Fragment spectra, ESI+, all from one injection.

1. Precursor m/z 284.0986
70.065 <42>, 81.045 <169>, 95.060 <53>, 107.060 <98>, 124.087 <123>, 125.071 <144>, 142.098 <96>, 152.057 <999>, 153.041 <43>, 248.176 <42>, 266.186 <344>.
Tentatively Guanosine, Nc1nc2c(ncn2C2OC(CO)C(O)C2O)c(=O)[nH]1 or a related isomer (C10H13N5O5, [M+H]+). Confidence 0.62. Retention time: 1.2 min.
Annotated peaks: 70.065: C4H8N+; 81.045: C4H5N2+; 95.060: C5H7N2+; 107.060: C6H7N2+; 124.087: C6H10N3+; 125.071: C6H9N2O+; 142.098: C6H12N3O+; 152.057: C5H6N5O+; 153.041: C5H5N4O2+
Possible structures for C10H13N5O5 [M+H]+ (probability): Guanosine, Nc1nc2c(ncn2C2OC(CO)C(O)C2O)c(=O)[nH]1 (0.21); Nc1nc2c(ncn2C2(O)COC(CO)C2O)c(=O)[nH]1 (0.03); not listed (0.76)

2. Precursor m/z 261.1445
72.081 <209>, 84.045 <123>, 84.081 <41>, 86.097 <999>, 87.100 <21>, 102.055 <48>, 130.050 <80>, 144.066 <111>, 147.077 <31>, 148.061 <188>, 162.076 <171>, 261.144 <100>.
Likely formula C11H20N2O5 ([M+H]+, ion C11H21N2O5+). Likely class: Carboxylic acids and derivatives. Confidence 0.96. Retention time: 1.2 min.
Annotated peaks: 72.081: C4H10N+; 84.045: C4H6NO+; 84.081: C5H10N+; 86.097: C5H12N+; 102.055: C4H8NO2+; 130.050: C5H8NO3+; 144.066: C6H10NO3+; 148.061: C5H10NO4+; 162.076: C6H12NO4+ loss of C5H9NO; 261.144: C11H21N2O5+ precursor
Possible structures for C11H20N2O5 [M+H]+ (probability): Leu-Glu, CC(C)CC(N)C(=O)NC(CCC(=O)O)C(=O)O (0.30); not listed (0.70)

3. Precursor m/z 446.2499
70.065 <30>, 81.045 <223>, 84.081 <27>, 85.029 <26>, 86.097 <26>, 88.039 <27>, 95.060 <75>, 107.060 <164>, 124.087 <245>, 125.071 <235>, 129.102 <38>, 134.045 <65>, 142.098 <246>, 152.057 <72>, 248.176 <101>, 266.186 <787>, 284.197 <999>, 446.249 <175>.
Likely formula C20H35N3O8 ([M+H]+, ion C20H36N3O8+). Confidence 0.78. Retention time: 1.3 min.
Annotated peaks: 81.045: C4H5N2+; 95.060: C5H7N2+; 107.060: C6H7N2+; 124.087: C6H10N3+; 125.071: C6H9N2O+; 134.045: C4H8NO4+; 142.098: C6H12N3O+; 248.176: C14H22N3O+; 266.186: C14H24N3O2+; 284.197: C14H26N3O3+; 446.249: C20H36N3O8+ precursor

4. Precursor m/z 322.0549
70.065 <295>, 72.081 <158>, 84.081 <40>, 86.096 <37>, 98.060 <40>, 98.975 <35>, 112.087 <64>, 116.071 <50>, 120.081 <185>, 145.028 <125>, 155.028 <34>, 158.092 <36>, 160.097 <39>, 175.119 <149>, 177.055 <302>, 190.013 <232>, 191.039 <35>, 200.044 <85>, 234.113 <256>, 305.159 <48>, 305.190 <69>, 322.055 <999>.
Tentatively Guanosine, Nc1nc2c(ncn2C2OC(CO)C(O)C2O)c(=O)[nH]1 or a related isomer (C10H13N5O5, [M+K]+). This ion alone may not settle the call. Confidence 0.60. Retention time: 1.3 min.
Annotated peaks: 70.065: C4H8N+; 72.081: C4H10N+; 84.081: C5H10N+; 98.060: C5H8NO+; 112.087: C5H10N3+; 116.071: C5H10NO2+; 120.081: C8H10N+; 158.092: C6H12N3O2+; 190.013: C5H5KN5O+; 322.055: C10H13KN5O5+ precursor

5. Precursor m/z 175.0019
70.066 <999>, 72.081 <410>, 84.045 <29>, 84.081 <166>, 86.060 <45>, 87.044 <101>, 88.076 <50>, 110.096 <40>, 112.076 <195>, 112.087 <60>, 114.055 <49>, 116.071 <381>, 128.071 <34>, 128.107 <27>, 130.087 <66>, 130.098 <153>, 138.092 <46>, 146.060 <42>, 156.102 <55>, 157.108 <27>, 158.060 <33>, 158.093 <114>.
Ion formula probably C5H4KN4O+. This ion alone may not settle the call. Some main peaks are unassigned, so the spectrum may be mixed. Retention time: 1.3 min.

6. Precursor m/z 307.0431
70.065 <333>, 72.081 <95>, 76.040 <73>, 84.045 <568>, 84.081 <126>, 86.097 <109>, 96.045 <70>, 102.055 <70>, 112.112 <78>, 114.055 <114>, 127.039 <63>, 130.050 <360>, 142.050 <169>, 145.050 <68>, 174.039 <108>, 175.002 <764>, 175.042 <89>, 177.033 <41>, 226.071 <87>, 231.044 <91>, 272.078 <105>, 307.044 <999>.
By mass alone: 142.050 C6H8NO3+, 130.050 C5H8NO3+, 114.055 C5H8NO2+, 102.055 C4H8NO2+, 96.045 C5H6NO+, 86.097 C5H12N+, 84.081 C5H10N+, 84.045 C4H6NO+, 76.040 C2H6NO2+, 72.081 C4H10N+, 70.065 C4H8N+. Possible markers: 84.081 (lysine or pipecolate immonium), 84.045 (glutamate or glutamine fragment), 70.065 (proline immonium). No confident formula. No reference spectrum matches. Retention time: 1.3 min.

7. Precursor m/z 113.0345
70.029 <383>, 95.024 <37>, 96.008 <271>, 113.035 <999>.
Likely Uracil, O=c1cc[nH]c(=O)[nH]1 (C4H4N2O2, [M+H]+). Confidence 0.81. Retention time: 1.3 min.
Annotated peaks: 70.029: C3H4NO+ loss of HNCO; 95.024: C4H3N2O+ loss of H2O; 96.008: C4H2NO2+ loss of NH3; 113.035: C4H5N2O2+ precursor
Possible structures for C4H4N2O2 [M+H]+ (probability): Uracil, O=c1cc[nH]c(=O)[nH]1 (0.81); not listed (0.19)

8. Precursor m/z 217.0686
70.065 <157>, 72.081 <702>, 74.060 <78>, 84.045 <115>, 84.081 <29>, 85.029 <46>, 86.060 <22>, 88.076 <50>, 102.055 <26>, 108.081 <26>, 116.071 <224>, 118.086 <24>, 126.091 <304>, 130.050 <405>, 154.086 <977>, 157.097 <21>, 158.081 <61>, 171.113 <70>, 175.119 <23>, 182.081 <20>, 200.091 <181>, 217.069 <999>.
By mass alone: 84.045 C4H6NO+, 74.060 C3H8NO+, 70.065 C4H8N+. Possible markers: 70.065 (proline immonium). No confident formula. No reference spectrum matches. Retention time: 1.3 min.

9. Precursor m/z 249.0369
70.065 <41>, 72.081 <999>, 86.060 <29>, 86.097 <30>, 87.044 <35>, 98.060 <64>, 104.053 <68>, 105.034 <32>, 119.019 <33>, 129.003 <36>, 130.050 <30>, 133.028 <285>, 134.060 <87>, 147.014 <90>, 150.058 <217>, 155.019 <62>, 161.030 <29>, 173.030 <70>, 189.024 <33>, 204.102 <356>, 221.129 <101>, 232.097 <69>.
Ion formula probably C10H10NaO6+. This ion alone may not settle the call. Some main peaks are unassigned, so the spectrum may be mixed. Retention time: 1.3 min.

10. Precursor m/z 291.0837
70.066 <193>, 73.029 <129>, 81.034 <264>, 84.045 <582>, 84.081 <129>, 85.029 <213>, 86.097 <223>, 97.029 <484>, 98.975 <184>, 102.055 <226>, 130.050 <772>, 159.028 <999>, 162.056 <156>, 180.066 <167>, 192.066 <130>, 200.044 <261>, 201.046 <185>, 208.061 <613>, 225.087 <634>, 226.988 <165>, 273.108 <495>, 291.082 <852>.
By mass alone: 130.050 C5H8NO3+, 102.055 C4H8NO2+, 97.029 C5H5O2+, 86.097 C5H12N+, 85.029 C4H5O2+, 84.081 C5H10N+, 84.045 C4H6NO+, 81.034 C5H5O+, 73.029 C3H5O2+, 70.066 C4H8N+. Possible markers: 86.097 (leucine or isoleucine immonium), 84.045 (glutamate or glutamine fragment), 70.066 (proline immonium). No confident formula. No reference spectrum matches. Retention time: 1.3 min.

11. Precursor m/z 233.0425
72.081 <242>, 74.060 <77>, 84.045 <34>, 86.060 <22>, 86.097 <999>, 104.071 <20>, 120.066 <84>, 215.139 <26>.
By mass alone: 74.060 C3H8NO+, 72.081 C4H10N+. No confident formula. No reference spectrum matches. Retention time: 1.3 min.

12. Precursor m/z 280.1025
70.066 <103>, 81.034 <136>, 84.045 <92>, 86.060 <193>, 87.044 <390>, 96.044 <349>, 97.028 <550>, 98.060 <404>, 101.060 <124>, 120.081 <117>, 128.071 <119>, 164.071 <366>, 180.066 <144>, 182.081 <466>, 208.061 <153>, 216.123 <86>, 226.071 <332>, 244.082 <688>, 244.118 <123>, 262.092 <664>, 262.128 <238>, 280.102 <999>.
Likely formula C10H17NO8 ([M+H]+, ion C10H18NO8+). Confidence 0.79. Retention time: 1.3 min.
Annotated peaks: 70.066: C4H8N+; 81.034: C5H5O+; 84.045: C4H6NO+; 86.060: C4H8NO+; 87.044: C4H7O2+; 96.044: C5H6NO+; 97.028: C5H5O2+; 98.060: C5H8NO+; 101.060: C5H9O2+; 120.081: C8H10N+; 128.071: C6H10NO2+; 164.071: C9H10NO2+; 180.066: C9H10NO3+; 182.081: C9H12NO3+ loss of CH6O5; 208.061: C10H10NO4+ loss of H8O4; 226.071: C10H12NO5+ loss of 3 H2O; 244.082: C10H14NO6+ loss of 2 H2O; 262.092: C10H16NO7+ loss of H2O; 280.102: C10H18NO8+ precursor
Possible structures for C10H17NO8 [M+H]+ (probability): O=C(O)CCCNC(=O)C1OC(O)C(O)C(O)C1O (in silico) (0.12); not listed (0.88)

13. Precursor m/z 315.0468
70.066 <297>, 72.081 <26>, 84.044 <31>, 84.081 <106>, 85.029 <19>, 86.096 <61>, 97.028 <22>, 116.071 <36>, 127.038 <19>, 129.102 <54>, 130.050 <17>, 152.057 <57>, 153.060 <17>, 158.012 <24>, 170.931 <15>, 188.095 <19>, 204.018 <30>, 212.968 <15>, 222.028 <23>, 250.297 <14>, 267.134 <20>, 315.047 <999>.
Tentative formulas, best first: C12H15N2O4S2+, score 0.66. Top candidate: [M+H]+ of C12H14N2O4S2. If C12H15N2O4S2+: main product ions: 212.968 C8H5O3S2+, 130.050 C5H8NO3+, 116.071 C5H10NO2+, 97.028 C5H5O2+, 85.029 C4H5O2+, 84.081 C5H10N+, 84.044 C4H6NO+, 72.081 C4H10N+, 70.066 C4H8N+. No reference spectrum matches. Retention time: 1.3 min.

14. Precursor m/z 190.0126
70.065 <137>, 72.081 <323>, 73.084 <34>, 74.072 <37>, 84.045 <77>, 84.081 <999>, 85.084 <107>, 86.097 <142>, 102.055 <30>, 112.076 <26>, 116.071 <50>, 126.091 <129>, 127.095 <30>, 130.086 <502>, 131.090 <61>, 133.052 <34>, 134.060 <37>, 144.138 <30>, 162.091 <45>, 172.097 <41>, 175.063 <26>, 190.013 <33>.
No confident formula. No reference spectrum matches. Retention time: 1.3 min.

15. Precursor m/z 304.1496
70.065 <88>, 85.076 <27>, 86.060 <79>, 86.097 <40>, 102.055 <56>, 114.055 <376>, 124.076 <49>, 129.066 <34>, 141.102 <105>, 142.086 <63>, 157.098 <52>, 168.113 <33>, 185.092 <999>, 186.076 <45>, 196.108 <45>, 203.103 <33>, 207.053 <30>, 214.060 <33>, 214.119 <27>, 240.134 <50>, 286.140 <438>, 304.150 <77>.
Likely Nicotianamine, NC(CCNC(CCN1CCC1C(=O)O)C(=O)O)C(=O)O (C12H21N3O6, [M+H]+). Confidence 0.75. Retention time: 1.3 min.
Annotated peaks: 70.065: C4H8N+; 86.060: C4H8NO+; 86.097: C5H12N+; 102.055: C4H8NO2+; 114.055: C5H8NO2+; 124.076: C7H10NO+; 141.102: C7H13N2O+; 142.086: C7H12NO2+; 157.098: C7H13N2O2+; 185.092: C8H13N2O3+; 186.076: C8H12NO4+; 196.108: C9H14N3O2+; 240.134: C11H18N3O3+ loss of CH2O2 + H2O; 286.140: C12H20N3O5+ loss of H2O; 304.150: C12H22N3O6+ precursor
Possible structures for C12H21N3O6 [M+H]+ (probability): Nicotianamine, NC(CCNC(CCN1CCC1C(=O)O)C(=O)O)C(=O)O (0.75); not listed (0.25)

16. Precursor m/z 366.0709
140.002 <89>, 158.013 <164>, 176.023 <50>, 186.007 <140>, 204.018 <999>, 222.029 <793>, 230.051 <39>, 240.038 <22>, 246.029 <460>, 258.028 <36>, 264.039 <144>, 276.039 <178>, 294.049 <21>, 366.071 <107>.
Reads as metal adduct ion. Confidence 0.74. Retention time: 1.4 min.

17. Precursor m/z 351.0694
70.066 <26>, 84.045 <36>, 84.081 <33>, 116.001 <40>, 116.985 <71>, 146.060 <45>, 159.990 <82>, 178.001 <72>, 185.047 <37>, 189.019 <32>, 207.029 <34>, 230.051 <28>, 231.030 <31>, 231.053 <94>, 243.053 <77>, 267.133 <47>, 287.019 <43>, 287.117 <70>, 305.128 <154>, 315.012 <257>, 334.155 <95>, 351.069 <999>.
Reads as metal adduct ion. Confidence 0.51. Retention time: 1.4 min.

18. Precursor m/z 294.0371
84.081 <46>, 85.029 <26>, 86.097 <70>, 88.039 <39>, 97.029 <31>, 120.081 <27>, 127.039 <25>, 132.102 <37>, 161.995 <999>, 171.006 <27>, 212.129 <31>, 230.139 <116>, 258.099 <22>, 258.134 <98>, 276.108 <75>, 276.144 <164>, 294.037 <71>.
Losses from the precursor: C5H8O4 to 161.995. By mass alone: 86.097 C5H12N+. Tentative formulas, best first: C9H13NO8P+, score 0.21. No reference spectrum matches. Retention time: 1.4 min.

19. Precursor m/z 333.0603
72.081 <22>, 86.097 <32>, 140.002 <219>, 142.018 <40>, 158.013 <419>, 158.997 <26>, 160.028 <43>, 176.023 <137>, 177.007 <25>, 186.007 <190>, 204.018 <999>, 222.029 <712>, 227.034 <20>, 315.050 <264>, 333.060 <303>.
Reads as metal adduct ion. Confidence 0.72. Retention time: 1.4 min.

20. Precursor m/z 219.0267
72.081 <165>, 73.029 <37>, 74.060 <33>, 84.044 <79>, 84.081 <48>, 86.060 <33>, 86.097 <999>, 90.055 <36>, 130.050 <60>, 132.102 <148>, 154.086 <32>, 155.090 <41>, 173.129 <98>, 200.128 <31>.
By mass alone: 130.050 C5H8NO3+, 84.044 C4H6NO+. No confident formula. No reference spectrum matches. Retention time: 1.4 min.

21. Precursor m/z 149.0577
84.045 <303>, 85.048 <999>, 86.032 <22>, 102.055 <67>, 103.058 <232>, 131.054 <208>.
Ion formula probably C7H10NaO2+. This ion alone may not settle the call. Some main peaks are unassigned, so the spectrum may be mixed. Retention time: 1.4 min.

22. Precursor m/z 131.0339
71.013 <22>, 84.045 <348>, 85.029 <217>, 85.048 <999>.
Likely formula C5H6O4 ([M+H]+, ion C5H7O4+). Some main peaks are unassigned, so the spectrum may be mixed. Retention time: 1.4 min.

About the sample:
Organism or sample type: Solanum lycopersicum
MS platform: Q Exactive
Sample: method: Scherzo column, positive ESI, Q Exactive; material: Endocarp; extract: methanol-water (1:1)
Title: Tomato Endophyte Positive Mode
Keywords: Tomato, Endophyte
